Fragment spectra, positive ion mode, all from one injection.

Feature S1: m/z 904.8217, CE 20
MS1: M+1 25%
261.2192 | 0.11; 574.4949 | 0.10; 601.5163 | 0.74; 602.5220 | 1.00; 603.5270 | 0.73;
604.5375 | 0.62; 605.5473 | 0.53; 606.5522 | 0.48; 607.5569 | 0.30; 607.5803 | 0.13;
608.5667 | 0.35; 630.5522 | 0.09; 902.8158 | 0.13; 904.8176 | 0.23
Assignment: The ion is C57H108NO6+. What was isolated is the M+2 isotope of that ion. It comes off at 566 s.

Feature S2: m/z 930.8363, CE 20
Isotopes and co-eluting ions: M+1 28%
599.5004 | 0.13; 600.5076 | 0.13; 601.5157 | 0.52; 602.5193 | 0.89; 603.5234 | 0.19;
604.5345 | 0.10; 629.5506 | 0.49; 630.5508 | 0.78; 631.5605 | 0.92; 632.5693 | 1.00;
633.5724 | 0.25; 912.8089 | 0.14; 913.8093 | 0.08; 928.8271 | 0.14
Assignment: The ion is C59H110NO6+. What was isolated is the M+2 isotope of that ion. It comes off at 563 s.

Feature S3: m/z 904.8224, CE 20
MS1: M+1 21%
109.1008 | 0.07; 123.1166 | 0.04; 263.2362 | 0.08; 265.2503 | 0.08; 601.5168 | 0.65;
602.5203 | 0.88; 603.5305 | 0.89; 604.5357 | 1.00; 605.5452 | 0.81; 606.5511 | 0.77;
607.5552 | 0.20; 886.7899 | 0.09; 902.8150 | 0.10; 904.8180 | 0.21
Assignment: The ion is C57H108NO6+. What was isolated is the M+2 isotope of that ion. It comes off at 560 s.

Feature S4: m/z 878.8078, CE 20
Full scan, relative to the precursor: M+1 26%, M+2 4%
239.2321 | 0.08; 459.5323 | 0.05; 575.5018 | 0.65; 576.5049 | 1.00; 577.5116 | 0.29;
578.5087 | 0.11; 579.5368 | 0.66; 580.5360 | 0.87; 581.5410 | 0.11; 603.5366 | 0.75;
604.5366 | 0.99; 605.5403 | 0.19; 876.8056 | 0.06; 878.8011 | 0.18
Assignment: Ion formula probably C55H106NO6+. What was isolated is the M+2 isotope of that ion. It comes off at 562 s.

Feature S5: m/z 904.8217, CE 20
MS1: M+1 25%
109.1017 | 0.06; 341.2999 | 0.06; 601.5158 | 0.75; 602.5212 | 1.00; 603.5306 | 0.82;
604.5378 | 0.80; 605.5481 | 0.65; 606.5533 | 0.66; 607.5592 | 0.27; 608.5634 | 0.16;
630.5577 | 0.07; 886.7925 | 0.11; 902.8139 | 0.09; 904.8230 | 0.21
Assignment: The ion is C57H108NO6+. What was isolated is the M+2 isotope of that ion. It comes off at 565 s.

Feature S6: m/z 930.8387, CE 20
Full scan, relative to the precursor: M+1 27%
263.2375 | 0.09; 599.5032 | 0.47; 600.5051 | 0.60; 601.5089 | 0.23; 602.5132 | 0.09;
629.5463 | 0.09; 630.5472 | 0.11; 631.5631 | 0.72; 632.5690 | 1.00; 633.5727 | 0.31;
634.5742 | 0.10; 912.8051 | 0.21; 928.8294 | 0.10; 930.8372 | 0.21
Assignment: The ion is C59H110NO6+. What was isolated is the M+2 isotope of that ion. It comes off at 566 s.

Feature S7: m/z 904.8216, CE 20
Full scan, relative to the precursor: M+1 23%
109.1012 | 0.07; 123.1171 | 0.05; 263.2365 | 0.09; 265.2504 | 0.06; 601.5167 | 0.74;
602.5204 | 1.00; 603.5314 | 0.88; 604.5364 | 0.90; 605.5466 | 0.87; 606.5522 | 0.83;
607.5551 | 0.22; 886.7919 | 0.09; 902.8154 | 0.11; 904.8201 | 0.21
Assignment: The ion is C57H108NO6+. What was isolated is the M+2 isotope of that ion. It comes off at 563 s.

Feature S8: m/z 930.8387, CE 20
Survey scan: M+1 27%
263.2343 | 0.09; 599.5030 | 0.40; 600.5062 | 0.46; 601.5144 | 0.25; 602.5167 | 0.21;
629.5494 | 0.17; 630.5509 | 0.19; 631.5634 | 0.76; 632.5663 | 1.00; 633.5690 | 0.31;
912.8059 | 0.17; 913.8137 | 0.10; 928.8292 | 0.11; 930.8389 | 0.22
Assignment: The ion is C59H110NO6+. What was isolated is the M+2 isotope of that ion. It comes off at 565 s.

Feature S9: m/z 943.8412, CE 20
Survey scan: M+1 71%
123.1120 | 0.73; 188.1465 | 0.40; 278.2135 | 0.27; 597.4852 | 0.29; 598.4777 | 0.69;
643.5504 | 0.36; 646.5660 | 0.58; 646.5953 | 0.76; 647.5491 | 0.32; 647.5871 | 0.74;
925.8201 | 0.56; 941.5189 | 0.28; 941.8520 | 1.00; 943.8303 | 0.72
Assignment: The ion is C59H111N2O6+. This ion alone may not settle the call. It comes off at 562 s.

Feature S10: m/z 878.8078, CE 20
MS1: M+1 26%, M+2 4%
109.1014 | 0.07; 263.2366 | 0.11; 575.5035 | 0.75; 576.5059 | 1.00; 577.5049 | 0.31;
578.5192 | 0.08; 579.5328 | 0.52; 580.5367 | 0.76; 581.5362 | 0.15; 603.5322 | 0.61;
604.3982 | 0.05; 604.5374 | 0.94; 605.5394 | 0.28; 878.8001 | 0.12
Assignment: Ion formula probably C55H106NO6+. What was isolated is the M+2 isotope of that ion. It comes off at 561 s.

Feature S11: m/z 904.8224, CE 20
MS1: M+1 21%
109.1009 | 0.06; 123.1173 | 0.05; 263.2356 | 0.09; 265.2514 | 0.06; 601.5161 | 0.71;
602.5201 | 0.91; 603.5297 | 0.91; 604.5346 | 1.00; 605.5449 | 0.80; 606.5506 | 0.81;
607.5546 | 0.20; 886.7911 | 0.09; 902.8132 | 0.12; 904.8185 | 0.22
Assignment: The ion is C57H108NO6+. What was isolated is the M+2 isotope of that ion. It comes off at 561 s.

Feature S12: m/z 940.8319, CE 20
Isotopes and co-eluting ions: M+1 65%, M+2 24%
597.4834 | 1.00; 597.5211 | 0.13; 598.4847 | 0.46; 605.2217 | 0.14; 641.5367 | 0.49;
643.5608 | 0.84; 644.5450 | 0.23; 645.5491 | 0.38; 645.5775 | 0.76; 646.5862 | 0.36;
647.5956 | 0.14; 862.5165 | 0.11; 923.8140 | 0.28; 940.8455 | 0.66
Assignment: The ion is C60H110NO6+. A better scan would help confirm this. It comes off at 566 s.

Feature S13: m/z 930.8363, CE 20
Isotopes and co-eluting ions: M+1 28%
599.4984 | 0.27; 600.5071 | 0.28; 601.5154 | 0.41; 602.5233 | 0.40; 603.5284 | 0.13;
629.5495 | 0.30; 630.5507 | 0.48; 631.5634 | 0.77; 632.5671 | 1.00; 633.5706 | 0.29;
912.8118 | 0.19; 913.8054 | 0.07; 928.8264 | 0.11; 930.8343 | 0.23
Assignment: The ion is C59H110NO6+. What was isolated is the M+2 isotope of that ion. It comes off at 564 s.

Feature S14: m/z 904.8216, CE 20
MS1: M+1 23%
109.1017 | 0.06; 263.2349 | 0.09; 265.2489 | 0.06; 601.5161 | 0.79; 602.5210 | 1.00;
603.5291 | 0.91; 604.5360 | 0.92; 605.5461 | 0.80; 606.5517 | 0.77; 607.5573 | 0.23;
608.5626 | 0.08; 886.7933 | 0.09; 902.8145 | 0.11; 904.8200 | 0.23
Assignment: The ion is C57H108NO6+. What was isolated is the M+2 isotope of that ion. It comes off at 564 s.

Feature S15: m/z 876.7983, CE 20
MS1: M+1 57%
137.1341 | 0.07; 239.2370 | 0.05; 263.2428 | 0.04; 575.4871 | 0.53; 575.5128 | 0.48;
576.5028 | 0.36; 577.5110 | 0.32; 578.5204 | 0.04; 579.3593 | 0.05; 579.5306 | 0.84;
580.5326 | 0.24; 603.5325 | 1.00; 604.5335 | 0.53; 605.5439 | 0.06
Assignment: The ion is C55H106NO6+. A better scan would help confirm this. It comes off at 563 s.

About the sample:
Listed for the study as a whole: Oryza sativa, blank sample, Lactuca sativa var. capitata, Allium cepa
MS platform: Waters Xevo G2 Q-Tof
Run details: organism: Glycine max; tissue: seed
Project: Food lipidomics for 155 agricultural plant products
